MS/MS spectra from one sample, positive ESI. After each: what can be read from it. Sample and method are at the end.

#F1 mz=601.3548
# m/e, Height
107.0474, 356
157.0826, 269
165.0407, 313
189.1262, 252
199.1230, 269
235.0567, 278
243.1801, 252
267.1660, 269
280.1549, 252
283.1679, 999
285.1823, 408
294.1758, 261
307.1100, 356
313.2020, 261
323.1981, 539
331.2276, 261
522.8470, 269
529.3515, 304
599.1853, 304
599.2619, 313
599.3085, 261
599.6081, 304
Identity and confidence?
Unassigned. tR 4.3 min.

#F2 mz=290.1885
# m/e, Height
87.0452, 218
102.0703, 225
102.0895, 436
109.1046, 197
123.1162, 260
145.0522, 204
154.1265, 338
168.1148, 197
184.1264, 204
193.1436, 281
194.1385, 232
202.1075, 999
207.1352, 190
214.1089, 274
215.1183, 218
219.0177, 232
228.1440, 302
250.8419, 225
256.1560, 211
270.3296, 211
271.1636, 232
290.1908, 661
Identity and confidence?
By mass alone: 87.0452 C4H7O2+. tR 2.5 min.

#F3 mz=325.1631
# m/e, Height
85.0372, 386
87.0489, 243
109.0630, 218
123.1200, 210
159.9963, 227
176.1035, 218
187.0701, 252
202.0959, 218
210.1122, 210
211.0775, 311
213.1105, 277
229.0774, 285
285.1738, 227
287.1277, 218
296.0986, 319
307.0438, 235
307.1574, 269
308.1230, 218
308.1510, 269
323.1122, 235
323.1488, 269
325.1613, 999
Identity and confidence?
No annotation. tR 2.4 min.

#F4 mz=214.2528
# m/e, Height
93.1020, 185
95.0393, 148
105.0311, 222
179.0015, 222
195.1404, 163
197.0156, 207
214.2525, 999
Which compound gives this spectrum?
Tentative composition C14H32N+. tR 5.4 min.

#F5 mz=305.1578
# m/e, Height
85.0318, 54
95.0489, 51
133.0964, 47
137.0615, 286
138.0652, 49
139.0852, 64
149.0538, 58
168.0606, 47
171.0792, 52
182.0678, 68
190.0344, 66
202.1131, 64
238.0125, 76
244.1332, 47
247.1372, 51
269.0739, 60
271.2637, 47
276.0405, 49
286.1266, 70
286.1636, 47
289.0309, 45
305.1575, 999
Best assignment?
Tentative composition C12H26NaO7+. This ion alone may not settle the call. tR 2.1 min.

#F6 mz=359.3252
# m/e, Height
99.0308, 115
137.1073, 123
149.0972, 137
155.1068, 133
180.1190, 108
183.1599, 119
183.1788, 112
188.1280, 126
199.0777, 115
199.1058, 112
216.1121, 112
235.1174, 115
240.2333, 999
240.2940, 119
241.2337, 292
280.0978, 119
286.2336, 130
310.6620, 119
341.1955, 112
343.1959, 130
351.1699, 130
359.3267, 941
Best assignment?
Ion formula C20H43N2O3+; adduct and structure open. A better scan would help confirm this. tR 4.5 min.

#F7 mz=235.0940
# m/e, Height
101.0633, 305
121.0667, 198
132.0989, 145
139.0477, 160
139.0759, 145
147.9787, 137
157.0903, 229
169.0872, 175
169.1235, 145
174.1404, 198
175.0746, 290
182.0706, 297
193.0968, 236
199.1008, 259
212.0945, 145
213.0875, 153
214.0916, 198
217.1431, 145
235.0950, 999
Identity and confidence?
Tentative composition C11H16NaO4+. This spectrum alone may not be enough to confirm it. tR 2.5 min.

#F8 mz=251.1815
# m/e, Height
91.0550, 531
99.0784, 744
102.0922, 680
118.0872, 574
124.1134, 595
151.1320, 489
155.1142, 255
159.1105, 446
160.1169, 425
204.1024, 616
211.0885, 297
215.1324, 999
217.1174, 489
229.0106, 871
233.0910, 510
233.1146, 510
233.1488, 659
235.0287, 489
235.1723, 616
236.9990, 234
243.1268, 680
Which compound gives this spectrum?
Neutral losses: C3H9NO2 to 160.1169. By mass alone: 118.0872 C5H12NO2+. tR 3.2 min.

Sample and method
Source: Homo sapiens
MS platform: maXis
Study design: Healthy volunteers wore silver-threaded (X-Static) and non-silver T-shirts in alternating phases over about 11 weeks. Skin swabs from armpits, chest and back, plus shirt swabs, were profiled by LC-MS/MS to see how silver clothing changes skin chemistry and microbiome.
Sample metadata: material: skin swab, lower back; time: Week 9; method: reverse phase C18, positive ESI, Maxis Impact II; clinical group: healthy
Study: Lululemon clothes study
